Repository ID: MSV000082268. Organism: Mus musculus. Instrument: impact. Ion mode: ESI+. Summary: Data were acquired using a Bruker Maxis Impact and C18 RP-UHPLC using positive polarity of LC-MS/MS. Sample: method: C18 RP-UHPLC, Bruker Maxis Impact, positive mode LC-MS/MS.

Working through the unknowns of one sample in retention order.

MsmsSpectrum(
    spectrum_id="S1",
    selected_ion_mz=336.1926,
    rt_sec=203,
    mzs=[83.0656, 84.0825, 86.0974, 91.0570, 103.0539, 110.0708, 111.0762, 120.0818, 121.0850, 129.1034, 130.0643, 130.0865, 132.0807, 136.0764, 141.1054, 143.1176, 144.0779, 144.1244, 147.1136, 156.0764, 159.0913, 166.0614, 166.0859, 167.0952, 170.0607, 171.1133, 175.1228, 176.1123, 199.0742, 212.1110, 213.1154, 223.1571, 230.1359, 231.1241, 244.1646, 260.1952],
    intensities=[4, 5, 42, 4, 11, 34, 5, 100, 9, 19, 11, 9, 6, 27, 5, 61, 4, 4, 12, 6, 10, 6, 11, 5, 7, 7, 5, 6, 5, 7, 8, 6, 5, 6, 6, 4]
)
[M+H]+ of C17H25N3O4; a weak lead is Gly-Leu-Phe, CC(C)CC(NC(=O)CN)C(=O)NC(Cc1ccccc1)C(=O)O or something close to it. (p = 0.52).
Fragment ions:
  175.1228 C11H15N2+
  171.1133 C8H15N2O2+
  170.0607 C11H8NO+
  166.0859 C9H12NO2+
  166.0614 C7H8N3O2+
  159.0913 C10H11N2+
  156.0764 C6H10N3O2+
  147.1136 C6H15N2O2+
  144.0779 C5H10N3O2+
  143.1176 C7H15N2O+
  132.0807 C9H10N+
  130.0865 C6H12NO2+
  110.0708 C5H8N3+
  103.0539 C8H7+
  86.0974 C5H12N+
Possible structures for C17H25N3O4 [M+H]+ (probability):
  19% Gly-Leu-Phe, CC(C)CC(NC(=O)CN)C(=O)NC(Cc1ccccc1)C(=O)O
  6% Leu-Gly-Phe, CC(C)CC(N)C(=O)NCC(=O)NC(Cc1ccccc1)C(=O)O
  6% Gly-Ile-Phe, CCC(C)C(NC(=O)CN)C(=O)NC(Cc1ccccc1)C(=O)O
  3% Gly-Phe-Leu, CC(C)CC(NC(=O)C(Cc1ccccc1)NC(=O)CN)C(=O)O
  66% not listed

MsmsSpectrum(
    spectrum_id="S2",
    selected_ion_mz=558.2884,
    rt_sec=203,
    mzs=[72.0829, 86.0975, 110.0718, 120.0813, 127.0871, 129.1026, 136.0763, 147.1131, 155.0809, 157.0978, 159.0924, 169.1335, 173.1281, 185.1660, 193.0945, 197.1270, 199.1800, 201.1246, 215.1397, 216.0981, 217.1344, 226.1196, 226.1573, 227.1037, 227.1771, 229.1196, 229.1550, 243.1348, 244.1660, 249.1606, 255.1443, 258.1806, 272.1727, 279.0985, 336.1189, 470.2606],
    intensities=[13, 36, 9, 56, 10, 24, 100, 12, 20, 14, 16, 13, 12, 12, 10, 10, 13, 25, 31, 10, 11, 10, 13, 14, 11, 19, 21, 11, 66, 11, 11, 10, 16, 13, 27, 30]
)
Tentative composition C26H41N5NaO7+. This spectrum alone may not be enough to confirm it. (p = 0.52).
Fragment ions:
  279.0985 C13H15N2O5+
  272.1727 C11H22N5O3+
  249.1606 C14H21N2O2+
  244.1660 C11H22N3O3+
  243.1348 C11H19N2O4+
  229.1550 C11H21N2O3+
  227.1037 C10H15N2O4+
  226.1573 C14H21NNa+
  226.1196 C10H16N3O3+
  217.1344 C13H17N2O+
  216.0981 C8H14N3O4+
  215.1397 C10H19N2O3+
  197.1270 C8H18N2NaO2+
  185.1660 C10H21N2O+
  173.1281 C8H17N2O2+
  169.1335 C9H17N2O+
  159.0924 C10H11N2+
  157.0978 C7H13N2O2+
  147.1131 C6H15N2O2+
  127.0871 C6H11N2O+
  110.0718 C5H8N3+
  86.0975 C5H12N+

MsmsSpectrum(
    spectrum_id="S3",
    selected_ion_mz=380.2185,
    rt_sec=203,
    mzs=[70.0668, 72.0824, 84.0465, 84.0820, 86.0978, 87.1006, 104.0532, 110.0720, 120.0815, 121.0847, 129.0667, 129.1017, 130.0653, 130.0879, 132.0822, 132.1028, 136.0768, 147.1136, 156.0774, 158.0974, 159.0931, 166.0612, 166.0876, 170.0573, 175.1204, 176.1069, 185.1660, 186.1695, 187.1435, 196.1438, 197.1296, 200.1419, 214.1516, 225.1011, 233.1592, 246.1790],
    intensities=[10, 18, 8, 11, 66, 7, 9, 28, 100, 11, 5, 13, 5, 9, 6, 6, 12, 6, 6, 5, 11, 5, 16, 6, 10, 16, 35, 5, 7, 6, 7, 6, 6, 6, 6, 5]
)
[M+H]+ of C19H29N3O5; a weak lead is Thr-Leu-Phe, CC(C)CC(NC(=O)C(N)C(C)O)C(=O)NC(Cc1ccccc1)C(=O)O or something close to it. Likely class: Polypeptides. A better scan would help confirm this. (p = 0.52).
Fragment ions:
  197.1296 C10H17N2O2+
  185.1660 C10H21N2O+
  176.1069 C11H14NO+
  170.0573 C6H8N3O3+
  166.0876 C9H12NO2+
  166.0612 C7H8N3O2+
  159.0931 C10H11N2+
  158.0974 C11H12N+
  156.0774 C6H10N3O2+
  147.1136 C6H15N2O2+
  132.1028 C6H14NO2+
  130.0653 C9H8N+
  129.0667 C5H9N2O2+
  110.0720 C5H8N3+
Possible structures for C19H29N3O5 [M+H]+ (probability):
  9% Thr-Leu-Phe, CC(C)CC(NC(=O)C(N)C(C)O)C(=O)NC(Cc1ccccc1)C(=O)O
  5% Thr-Phe-Leu, CC(C)CC(NC(=O)C(Cc1ccccc1)NC(=O)C(N)C(C)O)C(=O)O
  4% Thr-Phe-Ile, CCC(C)C(NC(=O)C(Cc1ccccc1)NC(=O)C(N)C(C)O)C(=O)O
  4% Thr-Ile-Phe, CCC(C)C(NC(=O)C(N)C(C)O)C(=O)NC(Cc1ccccc1)C(=O)O
  78% not listed

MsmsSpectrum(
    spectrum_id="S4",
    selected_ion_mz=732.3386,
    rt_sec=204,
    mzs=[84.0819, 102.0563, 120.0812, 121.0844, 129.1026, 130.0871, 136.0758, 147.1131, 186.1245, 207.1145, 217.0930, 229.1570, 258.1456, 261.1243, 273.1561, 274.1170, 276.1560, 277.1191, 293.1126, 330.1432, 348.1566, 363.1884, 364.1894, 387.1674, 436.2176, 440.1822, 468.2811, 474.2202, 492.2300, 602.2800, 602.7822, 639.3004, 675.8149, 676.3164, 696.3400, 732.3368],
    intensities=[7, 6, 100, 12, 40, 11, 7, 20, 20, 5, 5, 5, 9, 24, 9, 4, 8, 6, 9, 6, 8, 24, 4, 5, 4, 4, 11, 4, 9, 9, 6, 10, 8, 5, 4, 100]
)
Fragments with one fitting formula: 147.1131 C6H15N2O2+, 130.0871 C6H12NO2+. No confident formula. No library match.

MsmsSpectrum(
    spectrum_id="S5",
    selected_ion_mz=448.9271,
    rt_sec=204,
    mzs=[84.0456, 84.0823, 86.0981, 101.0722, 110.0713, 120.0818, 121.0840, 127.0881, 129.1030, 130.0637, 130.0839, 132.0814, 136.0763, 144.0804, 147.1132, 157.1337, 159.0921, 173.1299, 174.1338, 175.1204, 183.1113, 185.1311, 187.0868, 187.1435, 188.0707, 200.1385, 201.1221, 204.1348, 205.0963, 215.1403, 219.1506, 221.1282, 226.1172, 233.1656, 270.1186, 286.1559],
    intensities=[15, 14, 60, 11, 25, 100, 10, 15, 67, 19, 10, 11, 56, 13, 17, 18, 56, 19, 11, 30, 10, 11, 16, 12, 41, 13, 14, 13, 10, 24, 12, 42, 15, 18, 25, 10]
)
Fragments with one fitting formula: 159.0921 C10H11N2+, 157.1337 C8H17N2O+, 147.1132 C6H15N2O2+, 132.0814 C9H10N+, 110.0713 C5H8N3+. Possible markers: 159.0921 (tryptophan immonium), 110.0713 (histidine immonium). No confident formula. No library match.

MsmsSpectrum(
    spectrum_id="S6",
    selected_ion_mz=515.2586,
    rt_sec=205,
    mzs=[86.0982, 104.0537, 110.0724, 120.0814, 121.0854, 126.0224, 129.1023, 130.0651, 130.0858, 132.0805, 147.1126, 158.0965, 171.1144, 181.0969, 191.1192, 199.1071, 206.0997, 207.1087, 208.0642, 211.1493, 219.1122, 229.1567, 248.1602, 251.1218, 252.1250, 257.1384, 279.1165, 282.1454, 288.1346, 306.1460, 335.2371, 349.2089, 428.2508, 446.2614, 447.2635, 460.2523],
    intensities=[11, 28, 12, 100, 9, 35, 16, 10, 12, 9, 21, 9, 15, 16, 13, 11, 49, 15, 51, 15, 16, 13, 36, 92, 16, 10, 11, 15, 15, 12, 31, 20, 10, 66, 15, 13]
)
Fragments with one fitting formula: 158.0965 C11H12N+, 147.1126 C6H15N2O2+, 132.0805 C9H10N+, 130.0651 C9H8N+. No confident formula. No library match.

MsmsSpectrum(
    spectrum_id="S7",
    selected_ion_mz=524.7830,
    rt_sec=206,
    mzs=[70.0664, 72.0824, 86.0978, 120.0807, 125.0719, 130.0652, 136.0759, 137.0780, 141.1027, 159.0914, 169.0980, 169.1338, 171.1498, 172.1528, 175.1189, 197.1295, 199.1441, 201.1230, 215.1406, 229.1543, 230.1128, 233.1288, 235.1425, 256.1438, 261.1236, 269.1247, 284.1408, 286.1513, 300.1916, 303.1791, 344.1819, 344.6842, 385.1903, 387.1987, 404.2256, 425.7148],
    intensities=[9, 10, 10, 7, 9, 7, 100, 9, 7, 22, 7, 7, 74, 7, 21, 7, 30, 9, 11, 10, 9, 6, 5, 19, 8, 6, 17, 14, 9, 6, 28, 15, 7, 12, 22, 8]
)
Fragments with one fitting formula: 171.1498 C9H19N2O+, 169.1338 C9H17N2O+, 169.0980 C8H13N2O2+, 141.1027 C7H13N2O+, 130.0652 C9H8N+, 125.0719 C6H9N2O+. No confident formula. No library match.

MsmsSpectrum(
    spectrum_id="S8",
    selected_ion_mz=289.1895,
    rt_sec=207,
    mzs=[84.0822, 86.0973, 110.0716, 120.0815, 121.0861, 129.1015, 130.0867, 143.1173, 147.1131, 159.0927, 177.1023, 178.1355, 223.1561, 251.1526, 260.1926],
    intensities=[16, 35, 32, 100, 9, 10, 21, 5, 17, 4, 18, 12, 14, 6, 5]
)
Fragments with one fitting formula: 147.1131 C6H15N2O2+, 130.0867 C6H12NO2+, 110.0716 C5H8N3+, 86.0973 C5H12N+. Possible markers: 110.0716 (histidine immonium), 86.0973 (leucine or isoleucine immonium). No confident formula. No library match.

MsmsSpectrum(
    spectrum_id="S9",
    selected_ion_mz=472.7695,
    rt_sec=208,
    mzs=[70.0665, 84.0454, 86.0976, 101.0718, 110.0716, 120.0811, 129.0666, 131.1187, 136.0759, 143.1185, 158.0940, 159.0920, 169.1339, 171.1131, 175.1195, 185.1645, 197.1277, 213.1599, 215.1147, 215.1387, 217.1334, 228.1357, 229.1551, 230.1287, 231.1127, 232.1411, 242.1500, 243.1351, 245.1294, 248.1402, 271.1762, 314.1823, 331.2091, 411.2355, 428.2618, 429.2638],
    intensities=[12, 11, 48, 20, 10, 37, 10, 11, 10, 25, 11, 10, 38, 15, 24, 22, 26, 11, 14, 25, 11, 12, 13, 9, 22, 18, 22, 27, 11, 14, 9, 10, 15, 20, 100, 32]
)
Fragments with one fitting formula: 171.1131 C8H15N2O2+, 169.1339 C9H17N2O+, 159.0920 C10H11N2+, 143.1185 C7H15N2O+, 131.1187 C6H15N2O+, 129.0666 C5H9N2O2+, 110.0716 C5H8N3+, 101.0718 C4H9N2O+. No confident formula. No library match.

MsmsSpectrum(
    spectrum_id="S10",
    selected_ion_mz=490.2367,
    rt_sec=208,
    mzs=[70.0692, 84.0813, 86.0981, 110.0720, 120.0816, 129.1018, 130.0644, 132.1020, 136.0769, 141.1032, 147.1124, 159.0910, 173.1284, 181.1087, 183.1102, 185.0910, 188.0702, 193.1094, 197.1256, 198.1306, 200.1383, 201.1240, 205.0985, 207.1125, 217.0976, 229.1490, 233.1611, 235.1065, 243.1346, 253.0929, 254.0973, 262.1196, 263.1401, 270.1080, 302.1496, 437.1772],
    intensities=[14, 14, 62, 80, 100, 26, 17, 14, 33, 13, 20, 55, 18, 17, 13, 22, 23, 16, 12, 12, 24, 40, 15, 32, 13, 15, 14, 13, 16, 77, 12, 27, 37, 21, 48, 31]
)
Fragments with one fitting formula: 141.1032 C7H13N2O+, 132.1020 C6H14NO2+, 84.0813 C5H10N+. No confident formula. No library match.

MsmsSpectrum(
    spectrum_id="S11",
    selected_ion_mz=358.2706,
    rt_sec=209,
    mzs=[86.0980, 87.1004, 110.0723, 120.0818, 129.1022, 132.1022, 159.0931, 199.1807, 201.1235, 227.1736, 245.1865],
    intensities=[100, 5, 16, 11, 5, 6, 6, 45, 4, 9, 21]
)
The ion is C18H36N3O4+. Much of the strong signal is not assigned to this ion.

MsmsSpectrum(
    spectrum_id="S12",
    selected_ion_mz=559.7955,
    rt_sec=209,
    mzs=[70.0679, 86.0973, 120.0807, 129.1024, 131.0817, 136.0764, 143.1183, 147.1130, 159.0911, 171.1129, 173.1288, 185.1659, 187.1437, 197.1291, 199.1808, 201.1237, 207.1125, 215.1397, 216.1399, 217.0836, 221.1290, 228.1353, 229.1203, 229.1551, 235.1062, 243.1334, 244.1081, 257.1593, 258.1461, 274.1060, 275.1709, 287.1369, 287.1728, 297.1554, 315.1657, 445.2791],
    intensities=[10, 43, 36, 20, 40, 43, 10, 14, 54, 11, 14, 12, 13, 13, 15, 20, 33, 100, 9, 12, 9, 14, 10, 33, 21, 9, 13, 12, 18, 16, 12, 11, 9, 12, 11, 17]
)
Fragments with one fitting formula: 173.1288 C8H17N2O2+, 147.1130 C6H15N2O2+, 143.1183 C7H15N2O+, 131.0817 C5H11N2O2+. No confident formula. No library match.

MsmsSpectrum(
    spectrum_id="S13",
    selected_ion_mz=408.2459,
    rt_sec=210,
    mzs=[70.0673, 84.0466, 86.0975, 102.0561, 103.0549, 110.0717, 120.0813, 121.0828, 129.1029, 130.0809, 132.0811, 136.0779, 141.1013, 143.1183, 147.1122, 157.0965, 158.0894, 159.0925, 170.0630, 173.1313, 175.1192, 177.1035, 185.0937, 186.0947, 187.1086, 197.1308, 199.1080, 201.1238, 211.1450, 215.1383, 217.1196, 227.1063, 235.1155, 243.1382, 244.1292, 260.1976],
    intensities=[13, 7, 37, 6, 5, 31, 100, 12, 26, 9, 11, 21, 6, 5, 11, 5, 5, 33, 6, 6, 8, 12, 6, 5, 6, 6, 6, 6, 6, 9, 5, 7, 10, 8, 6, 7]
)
Fragments with one fitting formula: 159.0925 C10H11N2+, 143.1183 C7H15N2O+, 132.0811 C9H10N+, 110.0717 C5H8N3+, 103.0549 C8H7+. Possible markers: 159.0925 (tryptophan immonium), 110.0717 (histidine immonium). No confident formula. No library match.

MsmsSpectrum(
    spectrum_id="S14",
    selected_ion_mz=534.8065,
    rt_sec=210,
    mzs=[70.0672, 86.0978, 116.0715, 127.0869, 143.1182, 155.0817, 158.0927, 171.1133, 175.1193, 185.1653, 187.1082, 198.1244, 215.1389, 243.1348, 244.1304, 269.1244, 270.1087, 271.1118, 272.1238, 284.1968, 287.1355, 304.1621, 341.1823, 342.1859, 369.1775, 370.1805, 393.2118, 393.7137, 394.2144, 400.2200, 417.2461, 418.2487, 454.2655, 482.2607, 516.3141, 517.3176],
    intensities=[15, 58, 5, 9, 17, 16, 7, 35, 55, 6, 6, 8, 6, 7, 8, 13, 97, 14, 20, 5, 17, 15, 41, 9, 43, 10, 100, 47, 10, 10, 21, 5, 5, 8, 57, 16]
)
Fragments with one fitting formula: 171.1133 C8H15N2O2+, 158.0927 C6H12N3O2+, 155.0817 C7H11N2O2+, 143.1182 C7H15N2O+, 127.0869 C6H11N2O+, 116.0715 C5H10NO2+. No confident formula. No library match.

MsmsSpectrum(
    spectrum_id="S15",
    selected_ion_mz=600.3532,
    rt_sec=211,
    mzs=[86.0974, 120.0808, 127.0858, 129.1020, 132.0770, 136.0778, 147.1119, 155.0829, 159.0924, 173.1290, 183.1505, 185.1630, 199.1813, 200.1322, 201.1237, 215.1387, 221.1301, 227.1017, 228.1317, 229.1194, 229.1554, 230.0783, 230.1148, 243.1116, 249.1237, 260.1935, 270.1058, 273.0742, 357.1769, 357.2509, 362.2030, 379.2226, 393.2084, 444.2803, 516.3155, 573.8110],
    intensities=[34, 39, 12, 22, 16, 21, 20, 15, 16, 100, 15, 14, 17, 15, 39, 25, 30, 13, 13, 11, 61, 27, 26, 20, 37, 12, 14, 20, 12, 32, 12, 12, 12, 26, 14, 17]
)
Fragments with one fitting formula: 173.1290 C8H17N2O2+, 159.0924 C10H11N2+. Possible markers: 159.0924 (tryptophan immonium). No confident formula. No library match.

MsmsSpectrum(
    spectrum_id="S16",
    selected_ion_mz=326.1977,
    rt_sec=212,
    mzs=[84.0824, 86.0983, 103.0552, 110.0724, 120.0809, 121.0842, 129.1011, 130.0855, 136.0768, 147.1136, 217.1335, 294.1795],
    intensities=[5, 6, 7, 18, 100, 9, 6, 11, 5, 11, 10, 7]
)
Fragments with one fitting formula: 147.1136 C6H15N2O2+. Formula candidates: C18H24N5O+ 0.31; C17H28NO5+ 0.10. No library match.
